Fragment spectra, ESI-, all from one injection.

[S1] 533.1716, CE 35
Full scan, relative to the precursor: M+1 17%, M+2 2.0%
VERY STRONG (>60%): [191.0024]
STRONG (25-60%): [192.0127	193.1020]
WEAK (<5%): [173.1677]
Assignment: Best ion formula, uncertain: C19H33O17-. A better scan would help confirm this. Some main peaks are unassigned, so the spectrum may be mixed. RT = 13.2 min

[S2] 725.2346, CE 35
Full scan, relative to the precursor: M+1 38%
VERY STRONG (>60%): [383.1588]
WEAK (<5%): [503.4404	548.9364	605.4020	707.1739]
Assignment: Candidate ion formulas, none certain: C37H42O13P- (68% of fragment height). RT = 14.1 min

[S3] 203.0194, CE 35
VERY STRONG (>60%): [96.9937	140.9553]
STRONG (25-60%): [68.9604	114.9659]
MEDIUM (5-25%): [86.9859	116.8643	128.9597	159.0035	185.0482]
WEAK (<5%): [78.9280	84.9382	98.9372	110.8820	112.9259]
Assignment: Reads as inorganic or metal-containing ion. The spectrum may be mixed. RT = 14.2 min

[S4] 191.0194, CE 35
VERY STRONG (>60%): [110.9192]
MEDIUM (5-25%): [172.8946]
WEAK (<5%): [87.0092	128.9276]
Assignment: Reads as inorganic or metal-containing ion. A better scan would help confirm this. The spectrum may be mixed. RT = 15.1 min

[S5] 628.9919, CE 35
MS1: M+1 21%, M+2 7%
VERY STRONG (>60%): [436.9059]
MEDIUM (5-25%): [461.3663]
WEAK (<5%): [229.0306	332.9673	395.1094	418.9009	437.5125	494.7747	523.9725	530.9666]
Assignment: Reads as inorganic or metal-containing ion. RT = 15.3 min

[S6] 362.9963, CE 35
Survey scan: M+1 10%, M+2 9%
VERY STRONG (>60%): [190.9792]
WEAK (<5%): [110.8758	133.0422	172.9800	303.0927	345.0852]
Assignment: Reads as inorganic or metal-containing ion. RT = 15.9 min

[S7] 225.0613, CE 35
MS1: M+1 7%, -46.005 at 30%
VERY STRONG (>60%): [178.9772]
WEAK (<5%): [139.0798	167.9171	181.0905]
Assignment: Best ion formula, uncertain: C7H13O8-. A better scan would help confirm this. Some main peaks are unassigned, so the spectrum may be mixed. RT = 16.0 min

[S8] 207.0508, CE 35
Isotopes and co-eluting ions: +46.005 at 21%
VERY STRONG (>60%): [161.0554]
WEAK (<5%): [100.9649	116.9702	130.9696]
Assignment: Best ion formula, uncertain: C7H11O7-. This ion alone may not settle the call. Some main peaks are unassigned, so the spectrum may be mixed. RT = 16.1 min

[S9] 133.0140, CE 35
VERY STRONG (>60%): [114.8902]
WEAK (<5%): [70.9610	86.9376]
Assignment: Best ion formula, uncertain: C4H5O5-. Some main peaks are unassigned, so the spectrum may be mixed. RT = 16.3 min

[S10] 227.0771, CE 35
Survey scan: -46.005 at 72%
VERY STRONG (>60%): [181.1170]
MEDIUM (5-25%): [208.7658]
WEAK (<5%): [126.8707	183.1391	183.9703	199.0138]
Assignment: Best ion formula, uncertain: C7H15O8-. This ion alone may not settle the call. Some main peaks are unassigned, so the spectrum may be mixed. RT = 16.6 min

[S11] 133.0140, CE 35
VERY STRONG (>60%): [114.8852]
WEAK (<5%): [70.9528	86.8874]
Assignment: Best ion formula, uncertain: C4H5O5-. Some main peaks are unassigned, so the spectrum may be mixed. RT = 16.6 min

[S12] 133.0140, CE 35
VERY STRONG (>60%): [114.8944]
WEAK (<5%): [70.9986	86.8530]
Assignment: Best ion formula, uncertain: C4H5O5-. A better scan would help confirm this. Some main peaks are unassigned, so the spectrum may be mixed. RT = 16.7 min

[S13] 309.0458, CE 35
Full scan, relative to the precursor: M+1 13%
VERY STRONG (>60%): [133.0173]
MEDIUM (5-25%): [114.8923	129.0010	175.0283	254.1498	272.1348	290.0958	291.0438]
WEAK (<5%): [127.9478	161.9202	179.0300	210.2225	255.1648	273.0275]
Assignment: Candidate ion formulas, none certain: C14H14ClN2O2S- (44% of fragment height). RT = 17.7 min

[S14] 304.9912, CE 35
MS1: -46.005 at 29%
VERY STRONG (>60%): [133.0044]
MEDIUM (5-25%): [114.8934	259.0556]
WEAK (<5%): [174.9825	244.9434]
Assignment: Candidate ion formulas, none certain: C9H9N2O6S2- (62% of fragment height). RT = 17.8 min

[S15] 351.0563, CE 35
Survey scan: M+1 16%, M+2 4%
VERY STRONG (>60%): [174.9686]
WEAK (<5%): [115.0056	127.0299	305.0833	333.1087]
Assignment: Reads as inorganic or metal-containing ion. RT = 18.1 min

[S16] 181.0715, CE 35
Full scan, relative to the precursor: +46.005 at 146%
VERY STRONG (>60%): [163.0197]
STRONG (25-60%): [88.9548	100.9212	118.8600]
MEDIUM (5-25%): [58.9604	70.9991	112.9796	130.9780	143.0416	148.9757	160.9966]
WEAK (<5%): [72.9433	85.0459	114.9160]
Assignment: Best ion formula, uncertain: C6H13O6-. A better scan would help confirm this. Some main peaks are unassigned, so the spectrum may be mixed. RT = 18.4 min

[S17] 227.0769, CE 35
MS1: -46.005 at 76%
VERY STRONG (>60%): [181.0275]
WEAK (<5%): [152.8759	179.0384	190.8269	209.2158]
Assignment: Best ion formula, uncertain: C7H15O8-. This ion alone may not settle the call. Some main peaks are unassigned, so the spectrum may be mixed. RT = 18.4 min

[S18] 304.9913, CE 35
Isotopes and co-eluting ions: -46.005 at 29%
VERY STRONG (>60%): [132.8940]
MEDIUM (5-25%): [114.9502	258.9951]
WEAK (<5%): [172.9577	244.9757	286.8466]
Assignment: Reads as inorganic or metal-containing ion. RT = 18.6 min

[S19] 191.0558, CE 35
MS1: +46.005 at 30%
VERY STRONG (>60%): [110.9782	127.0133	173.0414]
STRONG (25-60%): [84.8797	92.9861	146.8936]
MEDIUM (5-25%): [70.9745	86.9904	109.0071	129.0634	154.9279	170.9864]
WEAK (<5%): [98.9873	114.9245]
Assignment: Best ion formula, uncertain: C7H11O6-. Some main peaks are unassigned, so the spectrum may be mixed. RT = 18.6 min

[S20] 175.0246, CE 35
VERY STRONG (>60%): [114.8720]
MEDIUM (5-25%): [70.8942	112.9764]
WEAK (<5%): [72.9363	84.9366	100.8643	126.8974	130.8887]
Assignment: Best ion formula, uncertain: C6H7O6-. A better scan would help confirm this. Some main peaks are unassigned, so the spectrum may be mixed. The spectrum may be mixed. RT = 18.8 min

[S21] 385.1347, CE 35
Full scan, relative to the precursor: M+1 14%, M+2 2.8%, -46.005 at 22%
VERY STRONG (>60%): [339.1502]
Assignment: Best ion formula, uncertain: C14H25O12-. This ion alone may not settle the call. Some main peaks are unassigned, so the spectrum may be mixed. RT = 18.9 min

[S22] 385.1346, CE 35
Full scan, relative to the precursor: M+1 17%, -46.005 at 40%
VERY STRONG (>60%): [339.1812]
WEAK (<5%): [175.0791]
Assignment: Best ion formula, uncertain: C14H25O12-. This ion alone may not settle the call. Some main peaks are unassigned, so the spectrum may be mixed. RT = 19.0 min

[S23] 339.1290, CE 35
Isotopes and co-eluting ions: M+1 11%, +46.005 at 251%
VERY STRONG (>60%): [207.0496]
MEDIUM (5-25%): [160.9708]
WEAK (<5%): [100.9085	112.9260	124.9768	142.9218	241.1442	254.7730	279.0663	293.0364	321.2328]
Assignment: Best ion formula, uncertain: C13H23O10-. A better scan would help confirm this. RT = 19.0 min

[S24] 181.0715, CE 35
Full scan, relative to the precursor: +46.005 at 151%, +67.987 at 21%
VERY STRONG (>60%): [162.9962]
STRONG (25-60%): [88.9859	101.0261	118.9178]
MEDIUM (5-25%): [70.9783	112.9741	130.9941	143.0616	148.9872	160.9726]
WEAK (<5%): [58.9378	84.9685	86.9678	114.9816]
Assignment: Best ion formula, uncertain: C6H13O6-. Some main peaks are unassigned, so the spectrum may be mixed. RT = 19.5 min

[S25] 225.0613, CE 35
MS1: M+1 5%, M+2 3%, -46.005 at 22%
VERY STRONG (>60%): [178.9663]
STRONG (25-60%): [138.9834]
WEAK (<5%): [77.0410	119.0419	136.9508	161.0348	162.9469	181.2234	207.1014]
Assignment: Best ion formula, uncertain: C7H13O8-. Some main peaks are unassigned, so the spectrum may be mixed. RT = 19.6 min

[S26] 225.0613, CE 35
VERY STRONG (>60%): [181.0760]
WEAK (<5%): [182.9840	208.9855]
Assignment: Best ion formula, uncertain: C7H13O8-. Some main peaks are unassigned, so the spectrum may be mixed. The spectrum may be mixed. RT = 19.8 min

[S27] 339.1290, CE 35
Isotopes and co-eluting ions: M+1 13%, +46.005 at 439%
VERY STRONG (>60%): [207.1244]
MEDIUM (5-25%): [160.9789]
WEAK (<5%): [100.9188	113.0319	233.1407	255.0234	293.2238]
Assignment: Candidate ion formulas, none certain: C13H23O10- (54% of fragment height). RT = 19.9 min

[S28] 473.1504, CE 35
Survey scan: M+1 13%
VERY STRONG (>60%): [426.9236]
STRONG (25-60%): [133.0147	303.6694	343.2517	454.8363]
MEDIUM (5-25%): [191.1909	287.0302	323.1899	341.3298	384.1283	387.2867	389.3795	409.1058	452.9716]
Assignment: Best ion formula, uncertain: C17H29O15-. Some main peaks are unassigned, so the spectrum may be mixed. RT = 20.5 min

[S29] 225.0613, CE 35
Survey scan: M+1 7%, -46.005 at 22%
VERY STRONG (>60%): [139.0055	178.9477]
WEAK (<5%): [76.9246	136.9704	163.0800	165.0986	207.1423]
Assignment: Best ion formula, uncertain: C7H13O8-. Some main peaks are unassigned, so the spectrum may be mixed. RT = 20.5 min

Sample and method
Listed for the study as a whole: Petroselinum crispum, blank sample
MS platform: LTQ-FT (Thermo Fisher Scientific)
This injection: tissue: shoot; treatment: cultivation shelf grown, 34S labeled; cultivar: Paramount; organism: Petroselinum crispum
Study: LC-MS analysis of parsley
Repository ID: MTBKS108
